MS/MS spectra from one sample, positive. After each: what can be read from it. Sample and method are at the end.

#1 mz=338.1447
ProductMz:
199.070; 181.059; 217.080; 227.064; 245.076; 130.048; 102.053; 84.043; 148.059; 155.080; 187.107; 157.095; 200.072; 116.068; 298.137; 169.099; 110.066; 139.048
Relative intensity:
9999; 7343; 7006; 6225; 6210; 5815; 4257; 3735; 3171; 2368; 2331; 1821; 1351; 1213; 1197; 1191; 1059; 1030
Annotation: No confident match or formula. Retention time: 89 s.

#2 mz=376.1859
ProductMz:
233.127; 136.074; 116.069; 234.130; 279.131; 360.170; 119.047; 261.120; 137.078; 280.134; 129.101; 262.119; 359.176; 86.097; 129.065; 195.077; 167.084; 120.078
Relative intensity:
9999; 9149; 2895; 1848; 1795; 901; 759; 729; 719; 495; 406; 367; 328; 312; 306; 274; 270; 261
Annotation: Tentatively Pro-Tyr-Pro, O=C(NC(Cc1ccc(O)cc1)C(=O)N1CCCC1C(=O)O)C1CCCN1 or a related isomer (C19H25N3O5, [M+H]+). Retention time: 89 s.
Chance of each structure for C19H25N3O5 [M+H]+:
  Pro-Tyr-Pro, O=C(NC(Cc1ccc(O)cc1)C(=O)N1CCCC1C(=O)O)C1CCCN1: 62%
  Tyr-Pro-Pro, NC(Cc1ccc(O)cc1)C(=O)N1CCCC1C(=O)N1CCCC1C(=O)O: 8%
  none of these: 30%
Peaks:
  116.069 C5H10NO2+
  129.101 C6H13N2O+
  233.127 C13H17N2O2+
  261.120 C14H17N2O3+
  279.131 C14H19N2O4+

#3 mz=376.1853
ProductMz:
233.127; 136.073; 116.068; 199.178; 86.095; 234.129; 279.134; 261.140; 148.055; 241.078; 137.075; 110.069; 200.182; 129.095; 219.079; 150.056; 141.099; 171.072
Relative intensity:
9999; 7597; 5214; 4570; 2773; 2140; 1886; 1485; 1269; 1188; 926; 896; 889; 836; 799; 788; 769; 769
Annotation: Tentatively Pro-Tyr-Pro, O=C(NC(Cc1ccc(O)cc1)C(=O)N1CCCC1C(=O)O)C1CCCN1 or a related isomer (C19H25N3O5, [M+H]+). This scan alone may not settle the call. Retention time: 93 s.
Chance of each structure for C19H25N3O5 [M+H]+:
  Pro-Tyr-Pro, O=C(NC(Cc1ccc(O)cc1)C(=O)N1CCCC1C(=O)O)C1CCCN1: 69%
  none of these: 31%
Peaks:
  219.079 C16H11O+
  233.127 C13H17N2O2+
  261.140 C18H17N2+
  279.134 C14H19N2O4+

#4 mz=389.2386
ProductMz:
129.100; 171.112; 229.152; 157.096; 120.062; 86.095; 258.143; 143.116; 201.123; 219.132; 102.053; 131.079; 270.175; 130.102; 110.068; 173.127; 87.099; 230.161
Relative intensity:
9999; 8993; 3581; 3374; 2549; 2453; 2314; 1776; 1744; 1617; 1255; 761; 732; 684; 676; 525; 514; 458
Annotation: Ion C17H33N4O6+, likely [M+H]+ of C17H32N4O6; structure open. Retention time: 94 s.
Chance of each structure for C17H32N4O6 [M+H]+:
  CC(C)CC(N)C(=O)NCC(=O)NC(C(=O)NC(C(=O)O)C(C)O)C(C)C (in silico): 7%
  CCC(C)C(N)C(=O)NCC(=O)NC(C(=O)NC(C(=O)O)C(C)O)C(C)C (in silico): 6%
  none of these: 87%
Peaks:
  86.095 C5H12N+
  157.096 C7H13N2O2+
  171.112 C8H15N2O2+
  173.127 C8H17N2O2+
  201.123 C9H17N2O3+
  219.132 C9H19N2O4+
  229.152 C11H21N2O3+
  258.143 C11H20N3O4+

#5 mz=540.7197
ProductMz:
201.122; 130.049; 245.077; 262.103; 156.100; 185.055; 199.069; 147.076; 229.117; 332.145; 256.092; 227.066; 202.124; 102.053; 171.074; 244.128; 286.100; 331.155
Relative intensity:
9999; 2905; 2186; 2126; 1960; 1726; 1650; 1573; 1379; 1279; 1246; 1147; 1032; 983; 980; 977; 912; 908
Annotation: Small ions: 130.049 C5H8NO3+, 102.053 C4H8NO2+. Retention time: 94 s.

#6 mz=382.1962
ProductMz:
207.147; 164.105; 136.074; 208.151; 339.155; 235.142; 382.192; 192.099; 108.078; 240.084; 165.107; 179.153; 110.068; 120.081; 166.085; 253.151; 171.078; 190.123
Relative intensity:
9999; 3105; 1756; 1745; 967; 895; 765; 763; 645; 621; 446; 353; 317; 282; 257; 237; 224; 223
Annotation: Best ion formula, uncertain: C18H28N3O6+. Retention time: 95 s.
Peaks:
  136.074 C8H10NO+
  164.105 C10H14NO+
  192.099 C11H14NO2+
  207.147 C12H19N2O+
  235.142 C13H19N2O2+
  240.084 C11H14NO5+
  339.155 C16H23N2O6+
  382.192 C18H28N3O6+ precursor

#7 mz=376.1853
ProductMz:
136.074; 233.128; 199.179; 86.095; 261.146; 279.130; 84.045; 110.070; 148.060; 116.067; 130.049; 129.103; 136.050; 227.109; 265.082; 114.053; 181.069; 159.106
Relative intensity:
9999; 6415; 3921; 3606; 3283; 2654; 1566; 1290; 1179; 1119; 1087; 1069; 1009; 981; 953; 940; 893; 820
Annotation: Tentatively Pro-Tyr-Pro, O=C(NC(Cc1ccc(O)cc1)C(=O)N1CCCC1C(=O)O)C1CCCN1 or a related isomer (C19H25N3O5, [M+H]+). This scan alone may not settle the call. Retention time: 95 s.
Chance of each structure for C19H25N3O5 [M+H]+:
  Pro-Tyr-Pro, O=C(NC(Cc1ccc(O)cc1)C(=O)N1CCCC1C(=O)O)C1CCCN1: 64%
  none of these: 36%
Peaks:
  84.045 C4H6NO+
  86.095 C5H12N+
  110.070 C5H8N3+
  114.053 C5H8NO2+
  129.103 C6H13N2O+
  130.049 C5H8NO3+
  136.050 C6H6N3O+
  148.060 C5H10NO4+
  233.128 C13H17N2O2+
  265.082 C12H13N2O5+

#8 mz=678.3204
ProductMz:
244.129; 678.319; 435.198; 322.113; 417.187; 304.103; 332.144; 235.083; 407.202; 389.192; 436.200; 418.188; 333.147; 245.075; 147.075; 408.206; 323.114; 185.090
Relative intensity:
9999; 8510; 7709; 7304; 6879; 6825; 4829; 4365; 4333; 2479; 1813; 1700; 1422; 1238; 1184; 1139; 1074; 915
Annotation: Best ion formula, uncertain: C29H44N9O10+. Retention time: 107 s.
Peaks:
  147.075 C5H11N2O3+
  678.319 C29H44N9O10+ precursor

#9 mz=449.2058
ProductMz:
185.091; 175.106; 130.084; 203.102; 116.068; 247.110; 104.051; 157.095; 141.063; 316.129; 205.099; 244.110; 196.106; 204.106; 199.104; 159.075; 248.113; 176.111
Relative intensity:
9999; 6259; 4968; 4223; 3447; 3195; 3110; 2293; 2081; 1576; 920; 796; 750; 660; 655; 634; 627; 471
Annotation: Tentatively CSCCC(NC(=O)C(NC(=O)C(N)C(C)O)C(C)O)C(=O)N1CCCC1C(=O)O or a related isomer (C18H32N4O7S, [M+H]+). Class: Carboxylic acids and derivatives. Retention time: 109 s.
Chance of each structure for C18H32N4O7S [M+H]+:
  CSCCC(NC(=O)C(NC(=O)C(N)C(C)O)C(C)O)C(=O)N1CCCC1C(=O)O: 60%
  none of these: 40%
Peaks:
  157.095 C7H13N2O2+
  159.075 C6H11N2O3+
  175.106 C7H15N2O3+
  185.091 C8H13N2O3+
  196.106 C9H14N3O2+
  199.104 C4H15N4O5+
  203.102 C8H15N2O4+
  247.110 C10H19N2O3S+

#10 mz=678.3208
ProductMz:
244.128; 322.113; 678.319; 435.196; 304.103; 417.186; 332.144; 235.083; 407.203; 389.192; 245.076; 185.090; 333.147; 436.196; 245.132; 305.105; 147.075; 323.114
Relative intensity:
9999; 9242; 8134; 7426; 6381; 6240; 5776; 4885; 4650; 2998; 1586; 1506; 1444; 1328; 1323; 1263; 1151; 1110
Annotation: Best ion formula, uncertain: C29H44N9O10+. Retention time: 109 s.
Peaks:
  147.075 C5H11N2O3+
  678.319 C29H44N9O10+ precursor

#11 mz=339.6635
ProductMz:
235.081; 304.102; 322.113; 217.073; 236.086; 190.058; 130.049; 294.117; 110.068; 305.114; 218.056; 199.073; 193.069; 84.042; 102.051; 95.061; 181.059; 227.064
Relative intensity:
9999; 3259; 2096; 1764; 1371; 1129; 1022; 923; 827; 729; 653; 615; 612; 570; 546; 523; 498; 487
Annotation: Small ions: 130.049 C5H8NO3+, 95.061 C5H7N2+. Retention time: 109 s.

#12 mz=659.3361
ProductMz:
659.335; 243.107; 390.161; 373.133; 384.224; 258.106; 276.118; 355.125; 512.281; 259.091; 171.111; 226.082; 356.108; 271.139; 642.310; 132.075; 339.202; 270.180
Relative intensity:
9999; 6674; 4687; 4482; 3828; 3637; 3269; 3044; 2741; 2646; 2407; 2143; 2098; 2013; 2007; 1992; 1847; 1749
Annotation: Ion C27H47N8O11+, likely [M+H]+ of C27H46N8O11; structure open. Retention time: 112 s.
Chance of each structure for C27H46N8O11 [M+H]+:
  CCC(C)C(N)C(=O)NCC(=O)NC(C(=O)NC(CC(N)=O)C(=O)NC(CCC(N)=O)C(=O)NC(CCC(=O)O)C(=O)O)C(C)C (in silico): 16%
  none of these: 84%
Peaks:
  171.111 C8H15N2O2+
  270.180 C13H24N3O3+
  373.133 C14H21N4O8+
  642.310 C27H44N7O11+
  659.335 C27H47N8O11+ precursor

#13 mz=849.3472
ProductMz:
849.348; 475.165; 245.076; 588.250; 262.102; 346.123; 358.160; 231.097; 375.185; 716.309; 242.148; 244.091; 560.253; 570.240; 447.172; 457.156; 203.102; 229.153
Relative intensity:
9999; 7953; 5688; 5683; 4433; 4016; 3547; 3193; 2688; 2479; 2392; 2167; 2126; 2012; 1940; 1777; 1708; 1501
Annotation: Best ion formula, uncertain: C33H53N8O18+. Retention time: 117 s.
Peaks:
  242.148 C11H20N3O3+
  849.348 C33H53N8O18+ precursor

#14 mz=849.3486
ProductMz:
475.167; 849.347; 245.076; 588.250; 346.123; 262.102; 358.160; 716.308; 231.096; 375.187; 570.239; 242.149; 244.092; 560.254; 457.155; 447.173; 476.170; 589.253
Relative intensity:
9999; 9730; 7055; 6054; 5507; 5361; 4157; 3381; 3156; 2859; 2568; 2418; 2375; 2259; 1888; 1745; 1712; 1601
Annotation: Best ion formula, uncertain: C33H53N8O18+. Retention time: 118 s.
Peaks:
  242.149 C11H20N3O3+
  849.347 C33H53N8O18+ precursor

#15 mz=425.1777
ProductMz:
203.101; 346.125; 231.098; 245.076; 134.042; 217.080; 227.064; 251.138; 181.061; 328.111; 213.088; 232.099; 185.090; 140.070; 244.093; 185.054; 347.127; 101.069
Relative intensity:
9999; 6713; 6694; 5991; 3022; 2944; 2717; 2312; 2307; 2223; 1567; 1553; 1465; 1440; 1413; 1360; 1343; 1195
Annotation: Small ions: 101.069 C4H9N2O+. Retention time: 118 s.

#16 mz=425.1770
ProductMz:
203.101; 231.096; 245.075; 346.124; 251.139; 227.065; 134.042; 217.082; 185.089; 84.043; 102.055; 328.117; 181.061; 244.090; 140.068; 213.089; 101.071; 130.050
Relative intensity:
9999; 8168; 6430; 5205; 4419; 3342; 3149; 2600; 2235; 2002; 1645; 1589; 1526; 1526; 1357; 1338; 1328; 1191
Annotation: Neutral losses: C12H20O10 to 101.071. Small ions: 102.055 C4H8NO2+, 101.071 C4H9N2O+. Retention time: 120 s.

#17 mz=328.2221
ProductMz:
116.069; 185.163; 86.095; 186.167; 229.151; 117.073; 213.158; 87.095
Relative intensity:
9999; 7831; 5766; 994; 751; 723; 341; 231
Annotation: Tentatively Leu-Val-Pro, CC(C)CC(N)C(=O)NC(C(=O)N1CCCC1C(=O)O)C(C)C or a related isomer (C16H29N3O4, [M+H]+). Retention time: 123 s.
Chance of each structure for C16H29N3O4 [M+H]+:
  Ile-Val-Pro, CCC(C)C(N)C(=O)NC(C(=O)N1CCCC1C(=O)O)C(C)C: 10%
  Val-Ile-Pro, CCC(C)C(NC(=O)C(N)C(C)C)C(=O)N1CCCC1C(=O)O: 8%
  Leu-Val-Pro, CC(C)CC(N)C(=O)NC(C(=O)N1CCCC1C(=O)O)C(C)C: 6%
  Val-Leu-Pro, CC(C)CC(NC(=O)C(N)C(C)C)C(=O)N1CCCC1C(=O)O: 4%
  none of these: 72%
Peaks:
  86.095 C5H12N+
  116.069 C5H10NO2+
  185.163 C10H21N2O+

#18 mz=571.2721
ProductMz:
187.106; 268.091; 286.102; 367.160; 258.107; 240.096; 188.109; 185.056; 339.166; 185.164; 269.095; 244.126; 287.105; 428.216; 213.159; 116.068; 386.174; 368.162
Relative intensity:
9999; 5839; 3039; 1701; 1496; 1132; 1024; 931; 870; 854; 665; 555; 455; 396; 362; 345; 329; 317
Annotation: Ion C24H39N6O10+, likely [M+H]+ of C24H38N6O10; structure open. Retention time: 124 s.
Peaks:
  185.164 C10H21N2O+
  187.106 C8H15N2O3+
  240.096 C10H14N3O4+
  258.107 C10H16N3O5+
  268.091 C11H14N3O5+
  286.102 C11H16N3O6+

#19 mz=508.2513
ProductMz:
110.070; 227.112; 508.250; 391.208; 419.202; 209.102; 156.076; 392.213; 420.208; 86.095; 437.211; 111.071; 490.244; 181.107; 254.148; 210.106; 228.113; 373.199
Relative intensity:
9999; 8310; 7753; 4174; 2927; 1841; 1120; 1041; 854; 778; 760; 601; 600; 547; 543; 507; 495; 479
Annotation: Ion C22H34N7O7+, likely [M+H]+ of C22H33N7O7; structure open. Class: Polypeptides. Retention time: 127 s.
Chance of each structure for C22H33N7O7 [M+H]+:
  CC(C)CC(NC(=O)CNC(=O)C1CCC(=O)N1)C(=O)NC(Cc1cnc[nH]1)C(=O)NC(C)C(=O)O (in silico): 12%
  CCC(C)C(NC(=O)CNC(=O)C1CCC(=O)N1)C(=O)NC(Cc1cnc[nH]1)C(=O)NC(C)C(=O)O (in silico): 7%
  none of these: 81%
Peaks:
  110.070 C5H8N3+
  156.076 C6H10N3O2+
  254.148 C12H20N3O3+
  391.208 C18H27N6O4+
  419.202 C19H27N6O5+
  437.211 C19H29N6O6+
  508.250 C22H34N7O7+ precursor

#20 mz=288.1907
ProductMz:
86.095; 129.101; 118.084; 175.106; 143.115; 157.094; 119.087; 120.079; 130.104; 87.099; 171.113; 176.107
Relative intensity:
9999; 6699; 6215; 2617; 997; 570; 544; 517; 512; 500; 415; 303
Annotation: Best ion formula, uncertain: C13H26N3O4+. This scan alone may not settle the call. Much of the strong signal is not assigned to this ion. Retention time: 129 s.

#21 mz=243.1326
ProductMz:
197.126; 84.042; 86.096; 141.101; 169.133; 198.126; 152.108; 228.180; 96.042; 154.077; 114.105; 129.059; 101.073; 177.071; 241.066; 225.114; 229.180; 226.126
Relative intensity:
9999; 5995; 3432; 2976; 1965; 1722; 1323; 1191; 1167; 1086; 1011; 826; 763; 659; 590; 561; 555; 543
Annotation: Ion C11H19N2O4+, likely [M+H]+ of C11H18N2O4; structure open. Retention time: 133 s.
Chance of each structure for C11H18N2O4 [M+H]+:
  Pyroglutamylleucine, CC(C)CC(NC(=O)C1CCC(=O)N1)C(=O)O: 19%
  PyroglutamylIsoleucine, CCC(C)C(NC(=O)C1CCC(=O)N1)C(=O)O: 4%
  none of these: 77%
Peaks:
  86.096 C5H12N+
  141.101 C7H13N2O+
  169.133 C9H17N2O+
  197.126 C10H17N2O2+

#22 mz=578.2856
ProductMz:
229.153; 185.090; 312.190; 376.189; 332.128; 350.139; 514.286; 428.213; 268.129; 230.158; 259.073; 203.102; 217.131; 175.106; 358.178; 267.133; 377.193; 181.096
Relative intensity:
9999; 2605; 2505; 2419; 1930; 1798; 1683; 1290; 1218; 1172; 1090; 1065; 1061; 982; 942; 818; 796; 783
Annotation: Ion C24H44N5O9S+, likely [M+H]+ of C24H43N5O9S; structure open. Retention time: 135 s.
Peaks:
  181.096 C9H13N2O2+
  185.090 C8H13N2O3+
  203.102 C8H15N2O4+
  229.153 C11H21N2O3+
  267.133 C13H19N2O4+
  268.129 C12H18N3O4+
  312.190 C15H26N3O4+
  332.128 C13H22N3O5S+
  350.139 C13H24N3O6S+

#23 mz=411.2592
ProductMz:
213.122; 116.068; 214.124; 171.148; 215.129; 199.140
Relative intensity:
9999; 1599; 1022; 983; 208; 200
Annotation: Likely CC(C)C(N)C(=O)NC(C(=O)N1CCCC1C(=O)N1CCCC1C(=O)O)C(C)C or a close isomer (C20H34N4O5, [M+H]+). Class: Polypeptides. Retention time: 135 s.
Chance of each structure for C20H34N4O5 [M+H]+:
  CC(C)C(N)C(=O)NC(C(=O)N1CCCC1C(=O)N1CCCC1C(=O)O)C(C)C: 78%
  none of these: 22%
Peaks:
  171.148 C9H19N2O+
  213.122 C10H17N2O3+

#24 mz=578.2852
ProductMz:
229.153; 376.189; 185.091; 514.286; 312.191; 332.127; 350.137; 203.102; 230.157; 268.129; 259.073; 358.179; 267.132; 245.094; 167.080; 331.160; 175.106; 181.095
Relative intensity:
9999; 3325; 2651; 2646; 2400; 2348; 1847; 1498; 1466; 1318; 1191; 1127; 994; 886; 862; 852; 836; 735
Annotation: Ion C24H44N5O9S+, likely [M+H]+ of C24H43N5O9S; structure open. Retention time: 136 s.
Peaks:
  167.080 C8H11N2O2+
  175.106 C7H15N2O3+
  185.091 C8H13N2O3+
  203.102 C8H15N2O4+
  229.153 C11H21N2O3+
  267.132 C13H19N2O4+
  312.191 C15H26N3O4+
  331.160 C13H23N4O6+
  332.127 C13H22N3O5S+
  350.137 C13H24N3O6S+
  376.189 C16H30N3O5S+

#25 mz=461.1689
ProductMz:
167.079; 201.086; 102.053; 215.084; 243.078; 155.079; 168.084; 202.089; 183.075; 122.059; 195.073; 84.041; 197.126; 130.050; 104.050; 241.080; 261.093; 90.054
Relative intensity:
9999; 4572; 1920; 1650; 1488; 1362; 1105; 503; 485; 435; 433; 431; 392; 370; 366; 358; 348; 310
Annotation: Best ion formula, uncertain: C18H29N4O8S+. Retention time: 138 s.
Peaks:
  122.059 C7H8NO+
  167.079 C8H11N2O2+
  183.075 C8H11N2O3+
  201.086 C8H13N2O4+

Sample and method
Organism or sample type: Staphylococcus aureus
Instrument: impact
Time: 0.5 h
Method: positive polarity, MS2
Strain: LAC
Medium: CA-MHB
Title: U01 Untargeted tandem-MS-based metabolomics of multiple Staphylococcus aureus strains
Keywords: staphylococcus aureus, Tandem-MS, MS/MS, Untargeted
